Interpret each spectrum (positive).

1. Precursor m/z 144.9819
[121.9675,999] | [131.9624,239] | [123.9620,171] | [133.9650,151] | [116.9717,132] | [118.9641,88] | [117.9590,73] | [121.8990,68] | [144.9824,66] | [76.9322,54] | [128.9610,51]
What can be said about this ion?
Likely inorganic or metal-containing ion. It comes off at 8.5 min.

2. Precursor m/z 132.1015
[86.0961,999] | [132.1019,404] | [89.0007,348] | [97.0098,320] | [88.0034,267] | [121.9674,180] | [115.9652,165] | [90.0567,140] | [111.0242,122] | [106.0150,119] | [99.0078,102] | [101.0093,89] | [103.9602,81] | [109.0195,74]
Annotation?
[M+H]+ of C6H13NO2; a weak lead is Leucine, CC(C)CC(N)C(=O)O or something close to it. Much of the strong signal is not assigned to this ion. It comes off at 8.5 min.

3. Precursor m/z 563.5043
[263.2353,999] | [97.1013,967] "C7H13+" | [95.0855,748] "C7H11+" | [83.0858,666] "C6H11+" | [245.2290,505] | [265.2535,497] | [111.1174,493] "C8H15+" | [147.1159,455] "C11H15+" | [81.0676,422] | [163.1481,386] "C12H19+" | [149.1329,348] "C11H17+" | [282.2791,320] | [310.3125,317] | [161.1329,309] "C12H17+"
Identity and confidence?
The ion is C36H67O4+. Class: Fatty Acyls. It comes off at 8.5 min.

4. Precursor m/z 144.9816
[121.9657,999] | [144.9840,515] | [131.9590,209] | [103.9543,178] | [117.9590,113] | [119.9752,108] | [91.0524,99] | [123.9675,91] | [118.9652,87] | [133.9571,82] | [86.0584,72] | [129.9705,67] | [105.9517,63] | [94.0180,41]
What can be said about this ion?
Likely inorganic or metal-containing ion. It comes off at 8.5 min.

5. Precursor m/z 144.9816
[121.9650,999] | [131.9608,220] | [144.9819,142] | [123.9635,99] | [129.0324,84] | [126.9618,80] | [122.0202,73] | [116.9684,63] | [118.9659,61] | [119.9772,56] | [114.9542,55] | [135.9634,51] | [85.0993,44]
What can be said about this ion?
Likely inorganic or metal-containing ion. It comes off at 8.6 min.

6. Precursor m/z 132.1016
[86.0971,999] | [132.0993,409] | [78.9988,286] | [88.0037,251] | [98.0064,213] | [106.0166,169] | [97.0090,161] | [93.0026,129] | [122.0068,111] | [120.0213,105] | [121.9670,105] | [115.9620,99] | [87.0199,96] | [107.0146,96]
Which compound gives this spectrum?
Likely formula C6H13NO2 ([M+H]+, ion C6H14NO2+). Much of the strong signal is not assigned to this ion. It comes off at 8.6 min.

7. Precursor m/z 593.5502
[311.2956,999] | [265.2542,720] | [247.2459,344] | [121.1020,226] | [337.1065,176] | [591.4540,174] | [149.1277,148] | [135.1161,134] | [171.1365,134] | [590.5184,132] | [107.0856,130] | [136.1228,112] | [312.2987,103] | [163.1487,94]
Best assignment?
The ion is C38H73O4+. It comes off at 8.6 min.

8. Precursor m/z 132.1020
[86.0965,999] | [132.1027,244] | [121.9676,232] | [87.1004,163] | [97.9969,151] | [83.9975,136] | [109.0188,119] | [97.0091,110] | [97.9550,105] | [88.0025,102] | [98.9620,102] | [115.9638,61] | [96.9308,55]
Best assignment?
Likely formula C6H13NO2 ([M+H]+, ion C6H14NO2+). It comes off at 8.6 min.

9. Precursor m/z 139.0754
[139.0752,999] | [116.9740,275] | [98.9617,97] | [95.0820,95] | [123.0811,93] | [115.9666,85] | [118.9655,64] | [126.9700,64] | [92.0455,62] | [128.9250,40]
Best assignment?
The ion is C8H11O2+. This scan alone may not settle the call. It comes off at 8.6 min.

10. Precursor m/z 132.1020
[86.0964,999] "C5H12N+" | [88.0036,264] | [115.9627,185] | [97.0087,170] | [100.0159,115] | [106.0159,98] | [120.0228,94] | [102.0558,86] "C4H8NO2+" | [114.9518,86] | [87.0956,84] | [132.1016,84] "C6H14NO2+ (precursor)" | [89.0002,77] | [116.9578,67] | [102.9458,43]
Identity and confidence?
[M+H]+ of C6H13NO2; a weak lead is Leucine, CC(C)CC(N)C(=O)O or something close to it. Class: Carboxylic acids and derivatives. This scan alone may not settle the call. It comes off at 8.6 min.
Structure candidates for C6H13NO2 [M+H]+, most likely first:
- Leucine, CC(C)CC(N)C(=O)O (0.55)
- Isoleucine, CCC(C)C(N)C(=O)O (0.10)
- something else (0.35)

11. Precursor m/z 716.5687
[264.2684,999] "C18H34N+" | [536.5080,274] | [518.4977,250] | [252.2691,216] "C17H34N+" | [698.5540,195] "C40H76NO8+" | [265.2710,151] | [282.2799,103] "C18H36NO+" | [699.5566,102] | [519.5059,86] | [537.5068,74] | [520.5067,48]
What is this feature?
Likely formula C40H77NO9 ([M+H]+, ion C40H78NO9+). This scan alone may not settle the call. It comes off at 8.6 min.

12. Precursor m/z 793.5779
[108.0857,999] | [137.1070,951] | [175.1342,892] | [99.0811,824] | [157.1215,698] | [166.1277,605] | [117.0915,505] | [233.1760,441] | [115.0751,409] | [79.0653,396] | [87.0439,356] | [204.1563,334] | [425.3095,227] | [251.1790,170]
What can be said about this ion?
Small ions: 137.1070 C8H13N2+, 115.0751 C6H11O2+, 87.0439 C4H7O2+. It comes off at 8.7 min.

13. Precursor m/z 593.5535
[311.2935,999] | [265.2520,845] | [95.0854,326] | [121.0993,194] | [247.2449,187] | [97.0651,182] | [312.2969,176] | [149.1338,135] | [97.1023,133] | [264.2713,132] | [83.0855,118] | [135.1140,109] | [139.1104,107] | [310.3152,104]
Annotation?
Small ions: 97.0651 C6H9O+, 95.0854 C7H11+, 83.0855 C6H11+. It comes off at 8.7 min.

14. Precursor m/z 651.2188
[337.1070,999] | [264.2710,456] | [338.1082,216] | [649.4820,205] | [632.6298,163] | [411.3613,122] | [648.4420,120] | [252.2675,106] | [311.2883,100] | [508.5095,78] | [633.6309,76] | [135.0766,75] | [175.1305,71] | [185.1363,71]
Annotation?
Tentative composition C36H36NaO10+. This scan alone may not settle the call. It comes off at 8.8 min.

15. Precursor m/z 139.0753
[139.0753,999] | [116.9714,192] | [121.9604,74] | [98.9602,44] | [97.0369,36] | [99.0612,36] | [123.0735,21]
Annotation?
Likely formula C8H10O2 ([M+H]+, ion C8H11O2+). It comes off at 8.8 min.

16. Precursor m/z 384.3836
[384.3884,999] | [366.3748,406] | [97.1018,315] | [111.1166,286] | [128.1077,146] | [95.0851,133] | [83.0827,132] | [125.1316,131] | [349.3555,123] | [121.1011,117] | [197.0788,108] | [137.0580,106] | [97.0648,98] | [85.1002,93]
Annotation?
Small ions: 121.1011 C9H13+, 111.1166 C8H15+, 97.0648 C6H9O+, 95.0851 C7H11+. It comes off at 8.8 min.

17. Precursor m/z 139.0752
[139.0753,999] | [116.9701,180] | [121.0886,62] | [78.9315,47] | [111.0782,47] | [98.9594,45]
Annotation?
The ion is C8H11O2+. This scan alone may not settle the call. It comes off at 8.8 min.

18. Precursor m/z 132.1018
[86.0958,999] "C5H12N+" | [92.9045,100] | [115.9629,98] | [104.0716,93] | [91.0543,82] | [78.9981,71] | [101.0075,66] | [132.0988,66] | [121.9593,64] | [98.0076,61] | [102.9441,60] | [87.0992,47]
What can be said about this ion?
Likely formula C6H13NO2 ([M+H]+, ion C6H14NO2+). Class: Carboxylic acids and derivatives. This scan alone may not settle the call. It comes off at 8.8 min.
Structure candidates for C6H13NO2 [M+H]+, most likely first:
- Leucine, CC(C)CC(N)C(=O)O (0.12)
- Isoleucine, CCC(C)C(N)C(=O)O (0.06)
- Norleucine, CCCCC(N)C(=O)O (0.04)
- something else (0.78)

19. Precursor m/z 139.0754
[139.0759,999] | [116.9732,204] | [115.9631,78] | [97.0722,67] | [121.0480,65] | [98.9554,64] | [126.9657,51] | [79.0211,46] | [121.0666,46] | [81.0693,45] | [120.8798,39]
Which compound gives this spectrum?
Likely formula C8H10O2 ([M+H]+, ion C8H11O2+). It comes off at 8.8 min.

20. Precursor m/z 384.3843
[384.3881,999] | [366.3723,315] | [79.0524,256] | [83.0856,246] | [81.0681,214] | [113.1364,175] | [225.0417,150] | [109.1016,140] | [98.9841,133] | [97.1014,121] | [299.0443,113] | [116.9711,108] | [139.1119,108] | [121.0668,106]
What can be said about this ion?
Mass differences fit H2O to 366.3723. Small ions: 139.1119 C9H15O+, 109.1016 C8H13+, 97.1014 C7H13+, 83.0856 C6H11+. It comes off at 8.8 min.

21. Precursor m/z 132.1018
[86.0958,999] "C5H12N+" | [132.1019,312] "C6H14NO2+ (precursor)" | [97.0102,310] | [115.9627,129] | [87.0982,124] | [106.0146,119] | [124.9616,108] | [98.0056,99] | [113.0150,92] | [116.9698,80] | [78.9988,76] | [88.0043,76] | [126.9689,67] | [98.9607,57]
Which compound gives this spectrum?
Likely formula C6H13NO2 ([M+H]+, ion C6H14NO2+). Class: Carboxylic acids and derivatives. This scan alone may not settle the call. It comes off at 8.8 min.
Structure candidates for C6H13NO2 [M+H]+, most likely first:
- Leucine, CC(C)CC(N)C(=O)O (0.12)
- Isoleucine, CCC(C)C(N)C(=O)O (0.06)
- Norleucine, CCCCC(N)C(=O)O (0.04)
- something else (0.78)

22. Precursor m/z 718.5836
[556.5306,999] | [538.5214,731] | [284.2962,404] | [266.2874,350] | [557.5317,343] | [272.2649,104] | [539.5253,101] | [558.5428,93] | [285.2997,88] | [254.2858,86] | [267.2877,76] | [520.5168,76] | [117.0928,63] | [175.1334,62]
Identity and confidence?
The ion is C40H80NO9+. This scan alone may not settle the call. It comes off at 8.8 min.

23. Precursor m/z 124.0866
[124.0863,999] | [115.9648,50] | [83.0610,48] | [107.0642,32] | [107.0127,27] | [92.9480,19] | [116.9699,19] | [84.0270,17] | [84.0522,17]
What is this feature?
The ion is C6H10N3+. This scan alone may not settle the call. It comes off at 8.8 min.

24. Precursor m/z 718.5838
[556.5328,999] | [538.5185,605] "C34H68NO3+" | [284.2948,516] "C18H38NO+" | [266.2849,515] "C18H36N+" | [557.5370,328] | [539.5203,284] | [95.0852,121] "C7H11+" | [254.2840,120] "C17H36N+" | [272.2578,74] "C16H34NO2+" | [521.5143,73] | [540.5302,70] | [558.5259,66] | [109.0991,59] | [267.2933,59]
Annotation?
The ion is C40H80NO9+. It comes off at 8.8 min.

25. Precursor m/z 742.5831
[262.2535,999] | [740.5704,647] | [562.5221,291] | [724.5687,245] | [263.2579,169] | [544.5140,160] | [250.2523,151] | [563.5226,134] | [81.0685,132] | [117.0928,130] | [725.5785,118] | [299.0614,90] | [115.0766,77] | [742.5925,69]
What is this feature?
The ion is C42H80NO9+. This scan alone may not settle the call. It comes off at 8.9 min.

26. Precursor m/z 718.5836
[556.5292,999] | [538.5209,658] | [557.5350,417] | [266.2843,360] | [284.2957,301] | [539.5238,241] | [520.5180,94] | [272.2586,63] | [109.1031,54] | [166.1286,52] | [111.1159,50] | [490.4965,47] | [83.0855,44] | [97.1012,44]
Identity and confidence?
A weak lead: HexCer 34:0;O3, C40H79NO9, [M+H]+. It comes off at 8.9 min.

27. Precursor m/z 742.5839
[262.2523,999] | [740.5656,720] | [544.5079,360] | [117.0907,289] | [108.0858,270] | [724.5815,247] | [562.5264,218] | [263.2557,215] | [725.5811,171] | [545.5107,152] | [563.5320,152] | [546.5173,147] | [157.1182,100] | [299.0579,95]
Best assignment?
Likely formula C42H79NO9 ([M+H]+, ion C42H80NO9+). It comes off at 8.9 min.

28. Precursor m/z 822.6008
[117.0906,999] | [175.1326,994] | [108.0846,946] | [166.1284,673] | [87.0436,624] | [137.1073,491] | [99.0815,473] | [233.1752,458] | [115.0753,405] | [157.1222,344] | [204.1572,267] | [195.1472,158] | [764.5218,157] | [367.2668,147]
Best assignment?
Small ions: 157.1222 C9H17O2+, 137.1073 C8H13N2+, 117.0906 C6H13O2+, 115.0753 C6H11O2+, 87.0436 C4H7O2+. It comes off at 8.9 min.

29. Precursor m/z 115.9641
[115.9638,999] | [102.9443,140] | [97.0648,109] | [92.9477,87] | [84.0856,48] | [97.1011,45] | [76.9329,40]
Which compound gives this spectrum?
Likely inorganic or metal-containing ion. This scan alone may not settle the call. It comes off at 8.9 min.

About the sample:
Species: Homo sapiens
Mass spectrometer: maXis
Preparation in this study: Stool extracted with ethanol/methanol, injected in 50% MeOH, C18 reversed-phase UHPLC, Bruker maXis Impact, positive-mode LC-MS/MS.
Sample metadata: material: stool; recent antibiotic use: <6 months; extract: ethanol extraction
Project: CMI - UVA Fecal Metabolomics 10.11.2018
